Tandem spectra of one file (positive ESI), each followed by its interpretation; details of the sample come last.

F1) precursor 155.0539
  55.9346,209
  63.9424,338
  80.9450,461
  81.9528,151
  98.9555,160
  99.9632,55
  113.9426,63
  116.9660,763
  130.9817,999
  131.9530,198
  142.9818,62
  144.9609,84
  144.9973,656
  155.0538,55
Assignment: Best ion formula, uncertain: C3H8N4NaO2+. This spectrum alone may not be enough to confirm it. Much of the strong signal is not assigned to this ion.

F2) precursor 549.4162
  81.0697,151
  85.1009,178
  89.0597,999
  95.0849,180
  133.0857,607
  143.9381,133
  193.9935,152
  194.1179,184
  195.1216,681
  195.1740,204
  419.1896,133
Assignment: By mass alone: 95.0849 C7H11+, 89.0597 C4H9O2+, 85.1009 C6H13+, 81.0697 C6H9+. Often a marker: 89.0597 (polyethylene glycol unit); isomers are possible.

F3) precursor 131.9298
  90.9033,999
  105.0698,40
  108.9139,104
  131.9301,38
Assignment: Reads as inorganic or metal-containing ion. (p = 0.65).

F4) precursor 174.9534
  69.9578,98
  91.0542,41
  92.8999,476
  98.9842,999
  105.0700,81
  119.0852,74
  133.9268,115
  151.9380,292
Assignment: Reads as inorganic or metal-containing ion. (p = 0.80).

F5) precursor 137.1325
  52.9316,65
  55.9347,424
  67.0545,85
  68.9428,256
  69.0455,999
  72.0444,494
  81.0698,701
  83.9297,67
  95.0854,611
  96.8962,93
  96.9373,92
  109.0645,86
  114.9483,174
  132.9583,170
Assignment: Ion formula C10H17+; adduct and structure open. Much of the strong signal is not assigned to this ion.

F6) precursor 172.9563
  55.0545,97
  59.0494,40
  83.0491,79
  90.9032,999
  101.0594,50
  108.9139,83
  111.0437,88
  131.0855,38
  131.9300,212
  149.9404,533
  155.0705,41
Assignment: Reads as inorganic or metal-containing ion. (p = 0.80).

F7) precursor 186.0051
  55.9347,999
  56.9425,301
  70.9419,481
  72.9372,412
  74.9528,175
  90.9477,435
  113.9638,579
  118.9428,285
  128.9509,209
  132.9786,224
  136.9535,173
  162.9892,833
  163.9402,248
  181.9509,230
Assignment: Reads as inorganic or metal-containing ion. (p = 0.80).

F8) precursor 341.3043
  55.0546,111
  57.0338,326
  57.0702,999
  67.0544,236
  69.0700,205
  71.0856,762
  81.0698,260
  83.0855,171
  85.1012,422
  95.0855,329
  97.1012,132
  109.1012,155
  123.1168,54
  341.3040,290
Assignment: Likely the lipid MG 18:0 (C21H42O4, [M+H-H2O]+). (p = 0.81).
Assigned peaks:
- 341.3040 C21H41O3+ precursor
- 123.1168 C9H15+
- 109.1012 C8H13+
- 97.1012 C7H13+
- 95.0855 C7H11+
- 85.1012 C6H13+
- 83.0855 C6H11+
- 81.0698 C6H9+
- 71.0856 C5H11+
- 69.0700 C5H9+
- 67.0544 C5H7+
- 57.0702 C4H9+
- 57.0338 C3H5O+
- 55.0546 C4H7+

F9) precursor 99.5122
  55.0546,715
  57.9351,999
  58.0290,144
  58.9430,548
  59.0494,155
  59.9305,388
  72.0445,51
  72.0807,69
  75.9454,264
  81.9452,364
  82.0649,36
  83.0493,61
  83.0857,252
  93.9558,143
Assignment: Unassigned.

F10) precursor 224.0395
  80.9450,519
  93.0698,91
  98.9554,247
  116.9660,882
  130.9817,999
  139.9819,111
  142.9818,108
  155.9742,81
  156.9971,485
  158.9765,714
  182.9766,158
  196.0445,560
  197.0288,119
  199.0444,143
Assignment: Reads as inorganic or metal-containing ion. (p = 0.80).

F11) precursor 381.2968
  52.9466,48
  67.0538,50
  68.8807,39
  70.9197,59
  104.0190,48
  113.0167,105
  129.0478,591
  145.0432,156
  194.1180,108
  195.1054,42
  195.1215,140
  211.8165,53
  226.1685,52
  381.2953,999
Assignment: By mass alone: 67.0538 C5H7+.

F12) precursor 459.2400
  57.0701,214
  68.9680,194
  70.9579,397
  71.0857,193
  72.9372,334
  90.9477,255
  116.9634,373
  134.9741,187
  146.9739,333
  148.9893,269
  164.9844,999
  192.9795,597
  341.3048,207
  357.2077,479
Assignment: By mass alone: 71.0857 C5H11+, 57.0701 C4H9+. Formula candidates: C23H39O7S+ (65% of fragment height).

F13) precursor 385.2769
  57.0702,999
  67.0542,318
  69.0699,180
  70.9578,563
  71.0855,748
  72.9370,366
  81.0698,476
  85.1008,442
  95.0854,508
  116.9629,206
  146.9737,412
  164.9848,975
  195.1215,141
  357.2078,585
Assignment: By mass alone: 95.0854 C7H11+, 85.1008 C6H13+, 81.0698 C6H9+, 71.0855 C5H11+, 69.0699 C5H9+, 67.0542 C5H7+, 57.0702 C4H9+.

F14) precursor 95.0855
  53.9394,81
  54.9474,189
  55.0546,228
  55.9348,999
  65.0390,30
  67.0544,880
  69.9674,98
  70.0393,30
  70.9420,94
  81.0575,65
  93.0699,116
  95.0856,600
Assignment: Ion formula C7H11+; adduct and structure open.

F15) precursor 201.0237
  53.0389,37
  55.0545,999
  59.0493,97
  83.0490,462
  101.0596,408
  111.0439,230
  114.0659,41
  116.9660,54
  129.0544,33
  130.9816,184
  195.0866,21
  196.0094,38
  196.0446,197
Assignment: By mass alone: 59.0493 C3H7O+, 55.0545 C4H7+.

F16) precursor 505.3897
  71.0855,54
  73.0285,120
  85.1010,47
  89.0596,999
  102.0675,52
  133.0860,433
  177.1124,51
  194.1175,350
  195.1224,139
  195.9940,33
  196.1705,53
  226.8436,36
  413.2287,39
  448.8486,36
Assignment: By mass alone: 133.0860 C6H13O3+, 89.0596 C4H9O2+, 73.0285 C3H5O2+, 71.0855 C5H11+. Often a marker: 133.0860 (polyethylene glycol unit), 89.0596 (polyethylene glycol unit); isomers are possible.

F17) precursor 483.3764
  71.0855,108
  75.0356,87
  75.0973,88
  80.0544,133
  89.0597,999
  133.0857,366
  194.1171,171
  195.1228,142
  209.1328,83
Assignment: By mass alone: 89.0597 C4H9O2+, 71.0855 C5H11+. Often a marker: 89.0597 (polyethylene glycol unit); isomers are possible.

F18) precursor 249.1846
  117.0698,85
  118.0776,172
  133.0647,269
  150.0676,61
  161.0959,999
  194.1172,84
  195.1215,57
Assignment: Likely formula C16H24O2 ([M+H]+, ion C16H25O2+). Likely class: Organooxygen compounds. (p = 0.87).
Assigned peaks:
- 161.0959 C11H13O+ (loss of C5H12O)
- 133.0647 C9H9O+
- 118.0776 C9H10+•
- 117.0698 C9H9+

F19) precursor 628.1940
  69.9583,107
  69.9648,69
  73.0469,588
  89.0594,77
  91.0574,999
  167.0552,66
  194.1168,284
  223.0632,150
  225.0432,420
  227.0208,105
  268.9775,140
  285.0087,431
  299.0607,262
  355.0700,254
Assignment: Reads as siloxane background ion. (p = 0.95).

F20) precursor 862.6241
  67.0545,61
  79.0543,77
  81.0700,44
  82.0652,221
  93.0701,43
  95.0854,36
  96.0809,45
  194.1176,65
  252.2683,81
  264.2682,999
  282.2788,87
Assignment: Tentatively the lipid Hex2Cer 34:1;O2 (C46H87NO13, [M+H]+). (p = 0.69).
Assigned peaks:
- 282.2788 C18H36NO+
- 264.2682 C18H34N+
- 252.2683 C17H34N+
- 194.1176 C11H16NO2+
- 96.0809 C6H10N+
- 93.0701 C7H9+
- 82.0652 C5H8N+
- 81.0700 C6H9+
- 79.0543 C6H7+
- 67.0545 C5H7+

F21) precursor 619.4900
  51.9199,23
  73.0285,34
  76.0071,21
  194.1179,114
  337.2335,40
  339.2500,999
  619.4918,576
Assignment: Best ion formula, uncertain: C36H68NaO6+. (p = 0.61).
Assigned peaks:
- 619.4918 C36H68NaO6+ precursor
- 339.2500 C18H36NaO4+
- 337.2335 C18H34NaO4+

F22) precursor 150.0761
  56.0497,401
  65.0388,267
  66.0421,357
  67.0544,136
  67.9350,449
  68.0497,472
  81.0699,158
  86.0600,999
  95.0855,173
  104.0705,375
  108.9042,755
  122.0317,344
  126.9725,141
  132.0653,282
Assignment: Likely formula C5H11NO4 ([M+H]+, ion C5H12NO4+).

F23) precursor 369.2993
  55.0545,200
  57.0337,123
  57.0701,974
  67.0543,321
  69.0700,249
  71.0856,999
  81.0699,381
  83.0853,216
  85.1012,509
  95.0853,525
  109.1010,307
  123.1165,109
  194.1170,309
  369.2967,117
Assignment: Likely formula C22H40O4 ([M+H]+, ion C22H41O4+). (p = 0.74).
Assigned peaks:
- 369.2967 C22H41O4+ precursor
- 123.1165 C9H15+
- 109.1010 C8H13+
- 95.0853 C7H11+
- 85.1012 C6H13+
- 83.0853 C6H11+
- 81.0699 C6H9+
- 71.0856 C5H11+
- 69.0700 C5H9+
- 67.0543 C5H7+
- 57.0701 C4H9+
- 57.0337 C3H5O+
- 55.0545 C4H7+
Chance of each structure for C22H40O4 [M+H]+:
- [(3S)-2-oxooxolan-3-yl] octadecanoate, CCCCCCCCCCCCCCCCCC(=O)OC1CCOC1=O 27%
- something else 73%

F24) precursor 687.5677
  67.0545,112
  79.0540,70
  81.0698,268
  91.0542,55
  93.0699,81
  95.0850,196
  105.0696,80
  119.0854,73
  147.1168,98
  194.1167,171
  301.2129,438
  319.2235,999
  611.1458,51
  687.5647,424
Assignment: Best ion formula, uncertain: C45H76NaO3+. (p = 0.57).
Assigned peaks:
- 687.5647 C45H76NaO3+ precursor
- 319.2235 C18H32NaO3+
- 301.2129 C18H30NaO2+
- 147.1168 C11H15+
- 119.0854 C9H11+
- 105.0696 C8H9+
- 95.0850 C7H11+
- 93.0699 C7H9+
- 91.0542 C7H7+
- 81.0698 C6H9+
- 79.0540 C6H7+
- 67.0545 C5H7+

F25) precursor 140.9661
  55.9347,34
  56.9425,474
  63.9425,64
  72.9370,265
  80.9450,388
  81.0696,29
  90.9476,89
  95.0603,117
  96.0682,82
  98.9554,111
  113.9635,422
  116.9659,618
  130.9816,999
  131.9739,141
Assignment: Reads as inorganic or metal-containing ion. (p = 0.65).

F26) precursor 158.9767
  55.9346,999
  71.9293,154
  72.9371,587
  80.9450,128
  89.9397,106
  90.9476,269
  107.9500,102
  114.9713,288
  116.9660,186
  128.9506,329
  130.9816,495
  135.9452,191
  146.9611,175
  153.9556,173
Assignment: Reads as inorganic or metal-containing ion. (p = 0.80).

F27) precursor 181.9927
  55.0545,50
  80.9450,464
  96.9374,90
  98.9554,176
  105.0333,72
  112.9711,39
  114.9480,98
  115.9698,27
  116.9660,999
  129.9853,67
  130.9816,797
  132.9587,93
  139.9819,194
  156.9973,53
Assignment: Reads as inorganic or metal-containing ion. (p = 0.80).

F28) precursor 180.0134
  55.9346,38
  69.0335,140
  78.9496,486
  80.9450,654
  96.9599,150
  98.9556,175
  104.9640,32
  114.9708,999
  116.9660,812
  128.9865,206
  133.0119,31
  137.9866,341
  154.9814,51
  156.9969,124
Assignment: Reads as inorganic or metal-containing ion. (p = 0.80).

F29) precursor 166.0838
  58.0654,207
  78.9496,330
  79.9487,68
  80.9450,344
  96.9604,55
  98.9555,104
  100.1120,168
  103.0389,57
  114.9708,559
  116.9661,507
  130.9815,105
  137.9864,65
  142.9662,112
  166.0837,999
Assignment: By mass alone: 58.0654 C3H8N+.
